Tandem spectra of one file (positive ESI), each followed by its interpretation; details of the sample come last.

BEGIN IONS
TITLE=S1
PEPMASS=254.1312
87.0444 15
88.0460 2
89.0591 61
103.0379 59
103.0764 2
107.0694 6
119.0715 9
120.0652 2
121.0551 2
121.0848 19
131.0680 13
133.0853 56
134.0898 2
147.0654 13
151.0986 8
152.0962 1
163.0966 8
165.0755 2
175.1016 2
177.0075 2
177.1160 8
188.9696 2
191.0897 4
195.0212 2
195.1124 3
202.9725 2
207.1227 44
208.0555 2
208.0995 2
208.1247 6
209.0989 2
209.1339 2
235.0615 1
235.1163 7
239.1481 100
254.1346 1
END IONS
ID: Not annotated. Retention 2.0 min.

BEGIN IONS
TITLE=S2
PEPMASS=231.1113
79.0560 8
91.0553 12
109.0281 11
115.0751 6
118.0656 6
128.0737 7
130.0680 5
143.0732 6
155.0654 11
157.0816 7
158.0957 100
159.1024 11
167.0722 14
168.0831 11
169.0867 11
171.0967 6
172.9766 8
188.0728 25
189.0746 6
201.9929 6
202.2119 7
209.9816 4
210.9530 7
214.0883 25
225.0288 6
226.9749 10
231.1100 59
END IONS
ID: Ranked ion formulas (unconfirmed): C13H15N2O2+, score 0.55. Top candidate: [M+H]+ of C13H14N2O2. If C13H15N2O2+: peaks explained: 158.0957 C11H12N+, 118.0656 C8H8N+, 115.0751 C6H11O2+, 109.0281 C6H5O2+. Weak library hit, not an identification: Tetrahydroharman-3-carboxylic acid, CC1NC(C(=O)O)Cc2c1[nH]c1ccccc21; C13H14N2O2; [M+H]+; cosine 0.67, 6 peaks. Retention 2.3 min.

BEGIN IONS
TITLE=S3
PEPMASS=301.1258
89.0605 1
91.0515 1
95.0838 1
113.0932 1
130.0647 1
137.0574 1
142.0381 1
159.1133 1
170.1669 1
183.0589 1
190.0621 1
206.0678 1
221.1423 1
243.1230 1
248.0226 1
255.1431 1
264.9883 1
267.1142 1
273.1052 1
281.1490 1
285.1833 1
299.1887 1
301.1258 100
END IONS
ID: Ion formula probably C12H22NaO7+. Another ion of the same compound would help confirm this. Retention 2.5 min.

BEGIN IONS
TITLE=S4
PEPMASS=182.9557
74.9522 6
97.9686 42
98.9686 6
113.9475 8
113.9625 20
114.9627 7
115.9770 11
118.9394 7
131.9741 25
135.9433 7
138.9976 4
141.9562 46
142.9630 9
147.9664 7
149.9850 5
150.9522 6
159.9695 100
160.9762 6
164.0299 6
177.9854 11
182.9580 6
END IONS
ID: Reads as inorganic or metal-containing ion. Confidence 0.80. Retention 1.3 min.

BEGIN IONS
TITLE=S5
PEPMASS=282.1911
77.0375 4 C6H5+
81.0698 6 C6H9+
87.0457 4
89.0603 32 C4H9O2+ (C8H19NO4 lost)
97.0593 6
107.0715 4
121.0835 8
121.1024 6
126.0968 8
133.0862 59 C6H13O3+ (C6H15NO3 lost)
133.1613 5
134.0933 5
136.9070 4
137.0969 5
139.0416 6
139.1414 7
146.0660 7
167.0238 9
177.1108 26
181.1569 4
184.0907 4
185.0940 6
188.0548 5
199.0684 6
205.1902 4
207.1234 9 C9H19O5+ (C3H9NO lost)
238.1562 5
253.1646 4 C11H25O6+ (CH3N lost)
262.0500 11
263.1417 5
265.1620 45
266.1661 4
282.1907 100 precursor
END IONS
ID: Ion formula probably C12H28NO6+. Confidence 0.87. Retention 2.5 min.

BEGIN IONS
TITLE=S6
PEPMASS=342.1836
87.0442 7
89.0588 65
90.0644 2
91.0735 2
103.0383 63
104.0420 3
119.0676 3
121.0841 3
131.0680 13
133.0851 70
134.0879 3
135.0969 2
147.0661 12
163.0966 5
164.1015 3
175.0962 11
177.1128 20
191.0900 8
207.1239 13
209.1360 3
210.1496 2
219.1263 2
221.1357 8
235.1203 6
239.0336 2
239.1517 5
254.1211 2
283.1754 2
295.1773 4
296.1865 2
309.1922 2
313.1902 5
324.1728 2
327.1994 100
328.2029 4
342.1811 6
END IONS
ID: Reads as magnesium adduct ion (MgC18H28N3S+). Confidence 0.64. Retention 2.4 min.

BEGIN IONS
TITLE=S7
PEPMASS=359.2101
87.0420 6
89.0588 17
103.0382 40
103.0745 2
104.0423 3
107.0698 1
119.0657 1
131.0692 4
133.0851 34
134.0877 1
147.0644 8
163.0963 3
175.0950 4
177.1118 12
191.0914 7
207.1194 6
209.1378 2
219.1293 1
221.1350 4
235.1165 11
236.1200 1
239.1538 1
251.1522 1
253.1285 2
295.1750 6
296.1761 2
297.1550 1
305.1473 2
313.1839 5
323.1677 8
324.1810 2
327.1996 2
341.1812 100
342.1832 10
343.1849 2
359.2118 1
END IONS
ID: Reads as magnesium adduct ion (MgC17H35O4S+). Confidence 0.81. Retention 2.4 min.

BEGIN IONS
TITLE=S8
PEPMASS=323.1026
123.0449 8
143.0054 7
149.0123 10
159.9809 6
166.0080 6
170.9140 5
177.0025 5
177.1008 8
181.0342 11
189.0414 5
190.0840 7
192.9382 7
199.0455 5
202.0664 5
207.0530 29 C10H9NO4+•
215.0607 8
217.0872 6
226.0737 5
228.0049 5
230.0858 6
239.1592 6
243.0154 7
246.9907 5
251.0920 5
276.0700 7
277.0964 100 C17H13N2O2+ (CH2O2 lost)
278.1006 13
279.9834 5
288.8539 5
295.0958 6
296.1458 5
307.1211 5
312.8948 6
315.0033 7
321.1494 8
END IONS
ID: Ion formula probably C18H15N2O4+. Confidence 0.60. Retention 2.0 min.

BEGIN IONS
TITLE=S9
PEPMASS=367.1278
97.9657 3
145.0143 7
146.0216 4
147.0101 4
161.0772 3
163.0292 15
175.0328 5
181.0386 7
187.0791 5
189.0426 9
203.8866 3
207.0547 22 C13H7N2O+ (C7H12O4 lost)
226.0651 4
233.0674 11 C12H11NO4+•
248.0490 4
251.0832 22
252.0758 4
275.0820 3
277.0941 18 C14H15NO5+•
278.0981 4
295.1094 3
297.0872 4 C16H13N2O4+ (C4H6O lost)
297.1476 3
318.9584 4
321.1228 100 C19H17N2O3+ (CH2O2 lost)
322.1253 8
323.1116 3
326.0223 4
327.2130 6
327.3389 4
342.1660 4
347.1261 3
359.0500 4
365.1015 5
365.1349 3
365.1748 5
END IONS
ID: Ion formula probably C20H19N2O5+. This scan alone may not settle the call. Confidence 0.78. Retention 2.2 min.

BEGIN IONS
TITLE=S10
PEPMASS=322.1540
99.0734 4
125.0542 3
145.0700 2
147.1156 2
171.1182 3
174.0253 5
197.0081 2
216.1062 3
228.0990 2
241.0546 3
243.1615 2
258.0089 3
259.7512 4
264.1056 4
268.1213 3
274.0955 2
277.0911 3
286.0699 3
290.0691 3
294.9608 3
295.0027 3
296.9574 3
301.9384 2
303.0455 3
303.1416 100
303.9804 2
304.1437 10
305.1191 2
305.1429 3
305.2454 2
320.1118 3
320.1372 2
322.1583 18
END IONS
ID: Ion formula probably C19H20N3O2+. This scan alone may not settle the call. Retention 2.1 min.

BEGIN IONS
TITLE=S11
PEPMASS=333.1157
79.0223 1
97.0616 1 C4H10NaO+
140.0789 1
177.0430 1
181.0402 1
181.9687 1
191.0859 1
208.0563 1
221.0673 1
224.0036 1
225.0574 1
227.1899 1
247.0054 1 C6H8NaO9+ (C6H14 lost)
248.0923 1
270.1639 1
272.9132 1
274.1014 1
274.9231 1
275.1097 12 C10H20NaO7+ (C2H2O2 lost)
276.1210 1
277.1047 1
287.1095 1 C11H20NaO7+ (CH2O2 lost)
291.0541 1
291.1118 1
301.1203 1
323.1292 1
329.2857 1
331.1892 1
333.1155 100 precursor
END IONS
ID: Ion formula probably C12H22NaO9+. Confidence 0.60. Retention 2.3 min.

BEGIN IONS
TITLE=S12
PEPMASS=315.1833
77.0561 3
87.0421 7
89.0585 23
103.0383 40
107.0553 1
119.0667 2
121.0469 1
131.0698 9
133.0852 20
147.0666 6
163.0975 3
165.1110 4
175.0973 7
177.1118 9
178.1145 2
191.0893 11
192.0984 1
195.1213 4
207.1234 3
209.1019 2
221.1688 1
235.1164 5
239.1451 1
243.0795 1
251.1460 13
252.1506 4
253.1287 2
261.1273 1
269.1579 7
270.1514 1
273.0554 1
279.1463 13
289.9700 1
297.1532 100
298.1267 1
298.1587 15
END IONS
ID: Reads as magnesium adduct ion (MgC15H31O3S+). Confidence 0.50. Retention 2.3 min.

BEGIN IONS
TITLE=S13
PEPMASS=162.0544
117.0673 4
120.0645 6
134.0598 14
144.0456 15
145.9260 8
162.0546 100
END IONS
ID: The ion is C9H8NO2+. This scan alone may not settle the call. Retention 2.2 min.

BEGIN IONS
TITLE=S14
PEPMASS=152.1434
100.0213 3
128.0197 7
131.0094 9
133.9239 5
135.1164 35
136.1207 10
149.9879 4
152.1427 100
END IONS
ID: The ion is C10H18N+. Retention 2.5 min.

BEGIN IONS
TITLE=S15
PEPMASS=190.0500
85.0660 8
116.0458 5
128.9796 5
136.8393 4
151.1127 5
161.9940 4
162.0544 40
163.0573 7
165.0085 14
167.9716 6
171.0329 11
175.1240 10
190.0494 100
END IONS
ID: C10H8NO3+; most likely C10H7NO3 as [M+H]+. No structure assigned. Retention 2.0 min.

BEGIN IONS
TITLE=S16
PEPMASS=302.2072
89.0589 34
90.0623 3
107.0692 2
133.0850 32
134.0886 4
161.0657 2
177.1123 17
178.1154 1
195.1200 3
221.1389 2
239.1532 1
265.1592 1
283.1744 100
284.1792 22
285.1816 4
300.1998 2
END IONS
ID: Reads as magnesium adduct ion (MgC16H31O2Na+). Confidence 0.53. Retention 2.2 min.

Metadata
Organism: Homo sapiens
Acquired on: maXis
Study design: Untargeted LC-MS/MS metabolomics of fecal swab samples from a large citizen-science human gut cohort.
Material: feces
Clinical group: healthy
Extract: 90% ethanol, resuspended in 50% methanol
Title: AmericanGut3K dataset
Tags: Fecal
Repository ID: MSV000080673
